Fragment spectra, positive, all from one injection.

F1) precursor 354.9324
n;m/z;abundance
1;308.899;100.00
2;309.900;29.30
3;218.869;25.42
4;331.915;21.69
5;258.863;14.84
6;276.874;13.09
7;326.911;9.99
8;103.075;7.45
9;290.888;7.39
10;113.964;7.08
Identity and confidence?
Reads as inorganic or metal-containing ion. Confidence 0.80. Elutes at 2.3 min.

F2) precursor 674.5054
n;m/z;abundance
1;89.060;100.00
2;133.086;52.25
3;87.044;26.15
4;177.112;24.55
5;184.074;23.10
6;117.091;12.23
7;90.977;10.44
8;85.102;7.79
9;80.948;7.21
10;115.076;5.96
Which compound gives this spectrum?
Tentatively CCCCCCCCCCCOCCOCCOCCOCCOCCOCCOCCOCCOCCOCCOCCO or a related isomer (C33H68O12, [M+NH4]+). Confidence 0.58. Elutes at 2.3 min.
Ranked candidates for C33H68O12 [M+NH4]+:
- CCCCCCCCCCCOCCOCCOCCOCCOCCOCCOCCOCCOCCOCCOCCO (0.58)
- something else (0.42)
Peak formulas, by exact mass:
- 184.074: C9H12O4+•
- 177.112: C8H17O4+
- 133.086: C6H13O3+
- 117.091: C6H13O2+
- 115.076: C6H11O2+
- 89.060: C4H9O2+
- 87.044: C4H7O2+
- 85.102: C6H13+

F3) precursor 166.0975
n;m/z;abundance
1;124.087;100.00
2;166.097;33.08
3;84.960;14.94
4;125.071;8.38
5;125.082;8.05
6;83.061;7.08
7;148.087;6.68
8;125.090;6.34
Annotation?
Likely formula C8H11N3O ([M+H]+, ion C8H12N3O+). Confidence 0.87. Elutes at 2.3 min.
Ranked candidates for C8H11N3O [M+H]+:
- N-(2,5-dimethylpyrimidin-4-yl)acetamide, CC(=O)Nc1nc(C)ncc1C (in silico) (0.09)
- CC(=O)Nc1cnc(C)nc1C (in silico) (0.04)
- CC(=O)Nc1nc(C)cnc1C (in silico) (0.04)
- something else (0.83)
Peak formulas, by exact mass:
- 166.097: C8H12N3O+ (precursor)
- 148.087: C8H10N3+
- 125.071: C6H9N2O+
- 124.087: C6H10N3+
- 83.061: C4H7N2+

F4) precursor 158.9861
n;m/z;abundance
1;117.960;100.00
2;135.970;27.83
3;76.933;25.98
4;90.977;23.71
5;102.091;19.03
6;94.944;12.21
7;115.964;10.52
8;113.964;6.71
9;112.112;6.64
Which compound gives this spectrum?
Reads as inorganic or metal-containing ion. Confidence 0.80. Elutes at 2.3 min.

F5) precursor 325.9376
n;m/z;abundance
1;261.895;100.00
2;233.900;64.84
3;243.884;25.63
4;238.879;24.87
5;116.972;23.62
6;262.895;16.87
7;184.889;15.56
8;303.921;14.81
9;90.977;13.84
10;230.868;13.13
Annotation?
Reads as inorganic or metal-containing ion. Confidence 0.80. Elutes at 2.3 min.

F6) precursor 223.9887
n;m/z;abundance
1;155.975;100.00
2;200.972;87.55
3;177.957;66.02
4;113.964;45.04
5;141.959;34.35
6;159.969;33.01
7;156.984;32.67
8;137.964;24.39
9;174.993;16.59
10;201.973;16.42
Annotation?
Reads as inorganic or metal-containing ion. Confidence 0.80. Elutes at 2.3 min.

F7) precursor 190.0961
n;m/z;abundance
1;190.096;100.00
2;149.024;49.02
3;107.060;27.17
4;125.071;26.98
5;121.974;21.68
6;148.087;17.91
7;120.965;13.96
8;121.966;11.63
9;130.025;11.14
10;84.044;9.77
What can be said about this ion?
Mass differences fit C2H2O to 148.087. Elutes at 2.4 min.

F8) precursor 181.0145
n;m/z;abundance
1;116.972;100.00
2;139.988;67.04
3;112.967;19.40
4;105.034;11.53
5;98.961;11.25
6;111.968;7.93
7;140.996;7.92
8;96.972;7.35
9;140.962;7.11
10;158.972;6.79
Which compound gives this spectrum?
Reads as inorganic or metal-containing ion. Confidence 0.80. Elutes at 2.4 min.

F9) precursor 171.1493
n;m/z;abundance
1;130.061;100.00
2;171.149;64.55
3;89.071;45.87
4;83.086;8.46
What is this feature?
Likely formula C9H18N2O ([M+H]+, ion C9H19N2O+). Elutes at 2.4 min.

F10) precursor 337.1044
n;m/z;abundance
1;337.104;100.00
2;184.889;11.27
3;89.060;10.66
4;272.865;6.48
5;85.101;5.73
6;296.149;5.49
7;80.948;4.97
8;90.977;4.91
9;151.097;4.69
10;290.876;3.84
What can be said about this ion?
Ion formula C18H18NaO5+; adduct and structure open. Another ion of the same compound would help confirm this. Elutes at 2.4 min.

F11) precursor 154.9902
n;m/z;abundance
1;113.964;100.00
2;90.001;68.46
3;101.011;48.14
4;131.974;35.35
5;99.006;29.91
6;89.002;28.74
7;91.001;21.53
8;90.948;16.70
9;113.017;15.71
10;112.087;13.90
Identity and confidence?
Reads as iron adduct ion (FeC4H7N2O+). A better scan would help confirm this. Confidence 0.90. Elutes at 2.4 min.

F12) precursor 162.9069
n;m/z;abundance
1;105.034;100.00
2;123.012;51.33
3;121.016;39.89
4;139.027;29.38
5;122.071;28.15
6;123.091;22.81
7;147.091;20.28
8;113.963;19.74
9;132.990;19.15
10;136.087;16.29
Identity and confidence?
No confident match or formula. Elutes at 2.4 min.

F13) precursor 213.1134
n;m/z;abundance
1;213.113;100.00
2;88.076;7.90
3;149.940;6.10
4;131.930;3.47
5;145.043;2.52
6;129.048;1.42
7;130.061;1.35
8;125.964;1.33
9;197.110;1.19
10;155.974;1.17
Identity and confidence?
No confident match or formula. Elutes at 2.4 min.

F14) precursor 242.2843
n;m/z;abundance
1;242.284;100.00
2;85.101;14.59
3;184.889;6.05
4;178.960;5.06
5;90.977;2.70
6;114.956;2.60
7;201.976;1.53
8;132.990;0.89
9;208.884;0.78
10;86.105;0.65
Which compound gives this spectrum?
Ion formula C16H36N+; adduct and structure open. Elutes at 2.4 min.

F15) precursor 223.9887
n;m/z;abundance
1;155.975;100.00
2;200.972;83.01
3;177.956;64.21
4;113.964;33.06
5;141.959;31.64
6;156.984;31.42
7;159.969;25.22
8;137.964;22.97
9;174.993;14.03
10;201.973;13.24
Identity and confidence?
Reads as inorganic or metal-containing ion. Confidence 0.80. Elutes at 2.4 min.

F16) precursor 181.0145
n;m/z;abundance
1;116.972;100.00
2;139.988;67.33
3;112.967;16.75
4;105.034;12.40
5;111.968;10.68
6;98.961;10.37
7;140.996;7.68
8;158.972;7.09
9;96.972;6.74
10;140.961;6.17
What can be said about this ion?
Reads as inorganic or metal-containing ion. Confidence 0.80. Elutes at 2.5 min.

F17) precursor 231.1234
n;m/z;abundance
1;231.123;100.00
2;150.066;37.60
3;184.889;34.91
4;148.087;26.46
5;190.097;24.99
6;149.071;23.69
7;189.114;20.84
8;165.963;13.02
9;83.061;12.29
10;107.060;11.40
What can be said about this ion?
Best ion formula, uncertain: C12H15N4O+. Confidence 0.64. Elutes at 2.5 min.
Peak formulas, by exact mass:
- 231.123: C12H15N4O+ (precursor)
- 190.097: C10H12N3O+
- 189.114: C10H13N4+
- 150.066: C7H8N3O+
- 149.071: C8H9N2O+
- 148.087: C8H10N3+
- 107.060: C6H7N2+
- 83.061: C4H7N2+

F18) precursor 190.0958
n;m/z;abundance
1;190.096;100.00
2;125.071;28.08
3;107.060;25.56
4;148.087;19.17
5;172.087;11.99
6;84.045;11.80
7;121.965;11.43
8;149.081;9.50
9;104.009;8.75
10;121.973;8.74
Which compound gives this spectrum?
Best ion formula, uncertain: C10H12N3O+. A better scan would help confirm this. Confidence 0.62. Elutes at 2.5 min.
Peak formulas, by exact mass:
- 190.096: C10H12N3O+ (precursor)
- 172.087: C10H10N3+
- 148.087: C8H10N3+
- 125.071: C6H9N2O+
- 107.060: C6H7N2+
- 84.045: C4H6NO+

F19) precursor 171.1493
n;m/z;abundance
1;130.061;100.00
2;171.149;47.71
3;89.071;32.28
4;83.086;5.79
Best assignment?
Likely formula C9H18N2O ([M+H]+, ion C9H19N2O+). Much of the strong signal is not assigned to this ion. Elutes at 2.5 min.

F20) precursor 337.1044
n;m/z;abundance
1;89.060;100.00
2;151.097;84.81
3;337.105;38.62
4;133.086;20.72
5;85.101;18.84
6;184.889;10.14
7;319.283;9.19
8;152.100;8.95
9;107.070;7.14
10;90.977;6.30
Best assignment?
Likely Diethylene glycol dibenzoate, O=C(OCCOCCOC(=O)c1ccccc1)c1ccccc1 (C18H18O5, [M+Na]+). Another ion of the same compound would help confirm this. Confidence 0.78. Elutes at 2.5 min.
Peak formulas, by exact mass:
- 337.105: C18H18NaO5+ (precursor)
- 107.070: C4H11O3+
- 85.101: C6H13+

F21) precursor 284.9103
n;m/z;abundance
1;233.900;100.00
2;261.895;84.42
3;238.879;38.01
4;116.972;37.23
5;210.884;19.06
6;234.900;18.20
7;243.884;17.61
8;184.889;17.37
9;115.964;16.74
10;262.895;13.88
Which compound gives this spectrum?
Reads as inorganic or metal-containing ion. Confidence 0.80. Elutes at 2.5 min.

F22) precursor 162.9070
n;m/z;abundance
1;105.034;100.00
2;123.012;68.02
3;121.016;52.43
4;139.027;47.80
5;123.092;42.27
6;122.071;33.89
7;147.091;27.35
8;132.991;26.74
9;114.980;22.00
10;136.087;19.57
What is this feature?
No confident match or formula. Elutes at 2.5 min.

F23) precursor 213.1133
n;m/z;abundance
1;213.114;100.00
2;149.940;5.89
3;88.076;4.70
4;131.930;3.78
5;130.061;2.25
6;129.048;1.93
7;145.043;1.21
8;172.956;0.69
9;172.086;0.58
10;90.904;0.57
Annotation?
Best ion formula, uncertain: C12H13N4+. Another ion of the same compound would help confirm this. Elutes at 2.5 min.

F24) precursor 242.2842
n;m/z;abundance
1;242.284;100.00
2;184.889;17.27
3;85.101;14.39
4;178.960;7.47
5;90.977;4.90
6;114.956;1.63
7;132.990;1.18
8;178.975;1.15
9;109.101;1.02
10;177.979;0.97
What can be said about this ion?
Ion formula C16H36N+; adduct and structure open. Elutes at 2.5 min.

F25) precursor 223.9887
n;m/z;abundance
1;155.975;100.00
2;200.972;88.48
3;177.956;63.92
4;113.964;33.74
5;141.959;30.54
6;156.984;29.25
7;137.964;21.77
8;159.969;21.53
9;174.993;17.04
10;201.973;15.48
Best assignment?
Reads as inorganic or metal-containing ion. Confidence 0.80. Elutes at 2.5 min.

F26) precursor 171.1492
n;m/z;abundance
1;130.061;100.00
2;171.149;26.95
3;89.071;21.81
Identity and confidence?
Likely formula C9H18N2O ([M+H]+, ion C9H19N2O+). Much of the strong signal is not assigned to this ion. Elutes at 2.6 min.

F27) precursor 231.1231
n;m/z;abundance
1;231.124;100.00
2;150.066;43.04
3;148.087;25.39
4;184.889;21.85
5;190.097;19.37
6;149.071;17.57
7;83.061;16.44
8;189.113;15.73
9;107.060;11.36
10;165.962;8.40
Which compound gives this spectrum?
Best ion formula, uncertain: C12H15N4O+. Confidence 0.64. Elutes at 2.6 min.
Peak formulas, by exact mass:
- 231.124: C12H15N4O+ (precursor)
- 190.097: C10H12N3O+
- 189.113: C10H13N4+
- 150.066: C7H8N3O+
- 149.071: C8H9N2O+
- 148.087: C8H10N3+
- 107.060: C6H7N2+
- 83.061: C4H7N2+

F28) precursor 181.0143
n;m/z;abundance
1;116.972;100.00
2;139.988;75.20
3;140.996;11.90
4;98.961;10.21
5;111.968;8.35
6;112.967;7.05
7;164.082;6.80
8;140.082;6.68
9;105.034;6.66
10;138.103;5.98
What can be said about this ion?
Reads as inorganic or metal-containing ion. Confidence 0.80. Elutes at 2.6 min.

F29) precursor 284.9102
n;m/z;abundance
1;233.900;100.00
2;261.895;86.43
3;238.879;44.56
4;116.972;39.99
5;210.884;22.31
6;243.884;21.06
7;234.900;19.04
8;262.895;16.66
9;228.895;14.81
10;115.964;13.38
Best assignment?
Reads as inorganic or metal-containing ion. Confidence 0.80. Elutes at 2.6 min.

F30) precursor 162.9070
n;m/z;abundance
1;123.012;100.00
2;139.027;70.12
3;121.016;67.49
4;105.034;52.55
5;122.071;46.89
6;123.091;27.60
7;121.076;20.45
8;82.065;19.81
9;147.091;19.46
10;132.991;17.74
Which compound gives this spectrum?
Unknown. Elutes at 2.6 min.

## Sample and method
Mass spectrometer: Q Exactive
Run type: blank
Method: C18 UHPLC, Q Exactive, positive mode
Dataset: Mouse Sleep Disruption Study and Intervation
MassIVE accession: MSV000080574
